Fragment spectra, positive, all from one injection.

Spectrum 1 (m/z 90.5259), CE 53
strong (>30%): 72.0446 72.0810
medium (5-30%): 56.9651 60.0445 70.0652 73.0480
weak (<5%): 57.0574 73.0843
No confident match or formula. The spectrum may be mixed. Observed at 1605 s.

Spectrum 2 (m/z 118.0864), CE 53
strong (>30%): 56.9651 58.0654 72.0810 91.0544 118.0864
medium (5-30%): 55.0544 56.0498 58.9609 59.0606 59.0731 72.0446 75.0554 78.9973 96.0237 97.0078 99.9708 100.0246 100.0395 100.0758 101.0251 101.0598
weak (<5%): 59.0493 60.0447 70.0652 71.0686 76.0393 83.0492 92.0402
The ion is C5H12NO2+. Observed at 1608 s.

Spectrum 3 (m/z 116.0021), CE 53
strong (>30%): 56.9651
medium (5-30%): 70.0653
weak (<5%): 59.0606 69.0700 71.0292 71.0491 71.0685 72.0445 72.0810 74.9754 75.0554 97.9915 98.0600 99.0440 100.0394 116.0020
Probably not a sample metabolite as such: calcium adduct ion, CaC2H6NO2+. Confidence 0.60. Observed at 1610 s.

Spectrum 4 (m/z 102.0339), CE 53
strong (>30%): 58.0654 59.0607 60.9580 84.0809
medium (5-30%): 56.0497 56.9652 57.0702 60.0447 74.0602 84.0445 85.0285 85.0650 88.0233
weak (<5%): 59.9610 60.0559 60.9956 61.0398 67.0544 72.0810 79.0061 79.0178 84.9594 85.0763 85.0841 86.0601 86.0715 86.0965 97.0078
No annotation. The spectrum may be mixed. Observed at 1610 s.

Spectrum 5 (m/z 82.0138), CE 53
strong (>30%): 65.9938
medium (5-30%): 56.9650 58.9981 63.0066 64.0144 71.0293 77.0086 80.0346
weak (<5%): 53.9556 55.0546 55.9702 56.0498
Probably not a sample metabolite as such: magnesium adduct ion, MgC2H4NO+. Confidence 0.69. Observed at 1611 s.

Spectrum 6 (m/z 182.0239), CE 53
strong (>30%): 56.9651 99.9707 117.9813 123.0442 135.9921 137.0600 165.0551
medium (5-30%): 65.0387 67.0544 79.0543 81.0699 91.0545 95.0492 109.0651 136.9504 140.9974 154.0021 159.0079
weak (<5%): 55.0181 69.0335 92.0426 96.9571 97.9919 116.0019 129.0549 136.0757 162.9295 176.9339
No confident match or formula. Observed at 1611 s.

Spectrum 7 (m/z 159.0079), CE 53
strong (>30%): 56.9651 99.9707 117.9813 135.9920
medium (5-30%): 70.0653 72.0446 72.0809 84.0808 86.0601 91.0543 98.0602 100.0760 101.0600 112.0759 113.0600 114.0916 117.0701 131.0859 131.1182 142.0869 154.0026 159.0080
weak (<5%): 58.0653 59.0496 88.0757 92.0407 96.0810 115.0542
Unknown. Observed at 1613 s.

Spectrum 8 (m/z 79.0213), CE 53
strong (>30%): 63.9980 79.0214 [C2H7OS+ precursor]
medium (5-30%): 61.0109 [C2H5S+ (loss of H2O)] 62.0188
weak (<5%): 62.9902 65.0014
C2H6OS, seen as [M+H]+; assigned to Dimethyl sulfoxide, C[S+](C)[O-]. Confidence 0.90. Observed at 1616 s.
Possible structures for C2H6OS [M+H]+ (probability): Dimethyl sulfoxide, C[S+](C)[O-]: 90%; not listed: 10%

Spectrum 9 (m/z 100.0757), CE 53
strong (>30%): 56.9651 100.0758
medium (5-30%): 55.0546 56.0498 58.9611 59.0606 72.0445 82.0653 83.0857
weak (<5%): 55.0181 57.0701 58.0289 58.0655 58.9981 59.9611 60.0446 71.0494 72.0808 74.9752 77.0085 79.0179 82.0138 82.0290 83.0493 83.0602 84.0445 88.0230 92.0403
The ion is C5H10NO+. The spectrum may be mixed. Observed at 1616 s.

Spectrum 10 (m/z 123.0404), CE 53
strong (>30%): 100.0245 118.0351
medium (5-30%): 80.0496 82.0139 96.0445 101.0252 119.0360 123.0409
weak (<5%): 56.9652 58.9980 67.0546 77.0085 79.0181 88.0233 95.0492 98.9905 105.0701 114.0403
Probably not a sample metabolite as such: magnesium adduct ion, MgC4H7N2O+. Confidence 0.90. Observed at 1618 s.

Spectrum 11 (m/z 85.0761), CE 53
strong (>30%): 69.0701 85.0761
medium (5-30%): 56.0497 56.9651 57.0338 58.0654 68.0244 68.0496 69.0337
C4H9N2+; most likely C4H8N2 as [M+H]+. No structure assigned. Observed at 1619 s.

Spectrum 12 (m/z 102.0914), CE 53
strong (>30%): 102.0915 [C5H12NO+ precursor]
medium (5-30%): 57.0702 [C4H9+ (loss of CH3NO)] 58.0654 [C3H8N+ (loss of C2H4O)] 59.0607 74.0602 [C3H8NO+ (loss of C2H4)] 84.0809 [C5H10N+ (loss of H2O)] 85.0650 [C5H9O+ (loss of NH3)] 97.0078
weak (<5%): 56.0497 [C3H6N+ (loss of C2H6O)] 56.9650 57.0338 58.0735 60.0447 [C2H6NO+ (loss of C3H6)] 60.0558 60.9579 61.0399 67.0541 [C5H7+ (loss of H2O + NH3)] 72.0445 [C3H6NO+ (loss of C2H6)] 74.0966 [C4H12N+ (loss of CO)] 78.9972 84.0446 84.0533 85.0286 85.0760 86.0236 86.0317 86.0602 88.0235
The ion is C5H12NO+. Confidence 1.00. Observed at 1645 s.

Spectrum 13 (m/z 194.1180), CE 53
strong (>30%): 107.0493 [C7H7O+ (loss of C4H9NO)] 135.0443 [C8H7O2+ (loss of C3H9N)] 194.1178 [C11H16NO2+ precursor]
medium (5-30%): 57.0702 [C4H9+] 58.0654 [C3H8N+] 59.0494 [C3H7O+] 65.0388 [C5H5+] 67.0293 72.0810 [C4H10N+] 79.0543 [C6H7+] 81.0700 [C6H9+] 89.0598 91.0544 [C7H7+] 95.0492 [C6H7O+ (loss of C5H9NO)] 123.0112 136.0477 138.0918 [C8H12NO+ (loss of C3H4O)] 147.0808 [C10H11O+ (loss of CH5NO)] 148.1122 [C10H14N+ (loss of CH2O2)] 149.0238 166.1593 167.0709
weak (<5%): 67.0545 [C5H7+] 70.0653 [C4H8N+] 95.0858 [C7H11+ (loss of C4H5NO2)] 120.0524 124.1126 [C8H14N+ (loss of C3H2O2)] 163.0754 [C10H11O2+ (loss of CH5N)]
C11H16NO2+; most likely C11H15NO2 as [M+H]+. No structure assigned. Confidence 0.85. Observed at 1653 s.
Possible structures for C11H15NO2 [M+H]+ (probability): 3,4-Methylenedioxy-N-methylamphetamine (MDMA), CNC(C)Cc1ccc2c(c1)OCO2: 17%; 1,3-Benzodioxolylbutanamine, CCC(N)Cc1ccc2c(c1)OCO2: 12%; not listed: 71%

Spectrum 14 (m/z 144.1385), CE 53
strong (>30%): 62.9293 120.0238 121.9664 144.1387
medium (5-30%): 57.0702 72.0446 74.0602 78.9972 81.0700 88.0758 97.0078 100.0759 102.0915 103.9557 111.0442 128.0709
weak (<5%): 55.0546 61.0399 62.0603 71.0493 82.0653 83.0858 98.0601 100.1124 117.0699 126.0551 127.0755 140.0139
C8H18NO+; most likely C8H17NO as [M+H]+. No structure assigned. Much of the strong signal is not assigned to this ion. Observed at 1656 s.

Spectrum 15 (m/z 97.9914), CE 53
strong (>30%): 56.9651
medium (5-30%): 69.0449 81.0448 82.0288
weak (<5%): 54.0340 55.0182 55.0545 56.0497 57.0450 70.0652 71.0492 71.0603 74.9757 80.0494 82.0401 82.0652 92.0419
Not annotated. Observed at 1657 s.

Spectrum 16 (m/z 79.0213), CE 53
strong (>30%): 63.9980 79.0214 [C2H7OS+ precursor]
medium (5-30%): 61.0109 [C2H5S+ (loss of H2O)] 62.0187
weak (<5%): 62.9902
C2H6OS, seen as [M+H]+; assigned to Dimethyl sulfoxide, C[S+](C)[O-]. Confidence 0.90. Observed at 1660 s.
Possible structures for C2H6OS [M+H]+ (probability): Dimethyl sulfoxide, C[S+](C)[O-]: 90%; not listed: 10%

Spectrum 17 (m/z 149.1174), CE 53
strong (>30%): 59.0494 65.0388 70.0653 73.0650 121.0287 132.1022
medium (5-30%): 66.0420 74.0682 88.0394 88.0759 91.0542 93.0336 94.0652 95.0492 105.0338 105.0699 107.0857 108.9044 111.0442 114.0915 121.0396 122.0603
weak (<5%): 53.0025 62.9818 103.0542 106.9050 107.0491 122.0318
Fragments with one fitting formula: 88.0759 C4H10NO+, 73.0650 C4H9O+, 70.0653 C4H8N+, 59.0494 C3H7O+. Often a marker: 70.0653 (proline immonium); isomers are possible. Observed at 1660 s.

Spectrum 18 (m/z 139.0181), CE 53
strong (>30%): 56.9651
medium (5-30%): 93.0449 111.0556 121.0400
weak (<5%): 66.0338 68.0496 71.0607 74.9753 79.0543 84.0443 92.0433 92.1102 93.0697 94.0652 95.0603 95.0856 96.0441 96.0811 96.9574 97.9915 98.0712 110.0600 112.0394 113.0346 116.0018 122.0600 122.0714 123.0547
Fragments with one fitting formula: 93.0449 C5H5N2+. Observed at 1664 s.

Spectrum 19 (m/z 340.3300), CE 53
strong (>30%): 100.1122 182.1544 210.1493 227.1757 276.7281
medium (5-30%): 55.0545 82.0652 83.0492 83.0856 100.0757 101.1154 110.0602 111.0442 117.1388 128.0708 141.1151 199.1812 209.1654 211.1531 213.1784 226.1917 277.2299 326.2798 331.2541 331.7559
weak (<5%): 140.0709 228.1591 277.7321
Fragments with one fitting formula: 128.0708 C6H10NO2+, 117.1388 C6H17N2+, 111.0442 C6H7O2+, 110.0602 C6H8NO+, 100.1122 C6H14N+, 100.0757 C5H10NO+, 83.0856 C6H11+, 83.0492 C5H7O+, 82.0652 C5H8N+, 55.0545 C4H7+. The spectrum may be mixed. Observed at 1676 s.

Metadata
Study organism: Mus musculus
Mass spectrometer: Thermo Q Exactive Orbitrap
Preparation in this study: Stool homogenized in 50% acetonitrile, extracted with cold methanol containing labelled internal standards; 10 uL injected on HILIC (ZIC-pHILIC) LC-MS, Q Exactive Orbitrap, full scan with polarity switching, 85-1275 m/z; IDEOM processing.
This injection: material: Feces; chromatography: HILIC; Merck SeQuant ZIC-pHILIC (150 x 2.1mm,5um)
Study: Human to mouse microbiota transfer model demonstrates disease-modifying effects of the short-chain fatty acid biotherapy modified microbiota
Repository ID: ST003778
